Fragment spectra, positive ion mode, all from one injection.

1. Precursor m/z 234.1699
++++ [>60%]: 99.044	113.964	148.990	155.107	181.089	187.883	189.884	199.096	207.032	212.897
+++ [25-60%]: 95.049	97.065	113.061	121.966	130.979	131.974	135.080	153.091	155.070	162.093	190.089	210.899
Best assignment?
Likely formula C11H20O4 ([M+NH4]+, ion C11H24NO4+). Some main peaks are unassigned, so the spectrum may be mixed. RT = 0.6 min

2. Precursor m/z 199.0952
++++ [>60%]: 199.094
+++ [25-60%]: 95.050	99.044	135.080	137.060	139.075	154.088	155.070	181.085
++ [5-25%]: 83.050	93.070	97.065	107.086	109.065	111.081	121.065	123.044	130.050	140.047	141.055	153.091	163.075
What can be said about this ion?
Losses from the precursor: H2O to 181.085, 2 H2O to 163.075, CH2O2 to 153.091, C2H4O2 to 139.075. Small ions: 155.070 C8H11O3+, 141.055 C7H9O3+, 130.050 C5H8NO3+, 123.044 C7H7O2+, 121.065 C8H9O+, 111.081 C7H11O+, 109.065 C7H9O+, 107.086 C8H11+, 99.044 C5H7O2+, 97.065 C6H9O+, 95.050 C6H7O+, 93.070 C7H9+, 83.050 C5H7O+. No formula scored well. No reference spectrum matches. RT = 0.6 min

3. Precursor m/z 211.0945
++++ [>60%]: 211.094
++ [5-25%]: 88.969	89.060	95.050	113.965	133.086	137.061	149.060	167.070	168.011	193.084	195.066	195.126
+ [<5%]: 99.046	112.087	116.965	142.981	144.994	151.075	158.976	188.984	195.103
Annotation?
Best ion formula, uncertain: C9H16NaO4+. A better scan would help confirm this. RT = 0.6 min

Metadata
Listed for the study as a whole: Homo sapiens, environmental samples
MS platform: Orbitrap (Q-Exactive)
Study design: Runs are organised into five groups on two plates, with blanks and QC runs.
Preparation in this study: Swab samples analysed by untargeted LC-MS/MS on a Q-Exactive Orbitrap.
Material: swab
Repository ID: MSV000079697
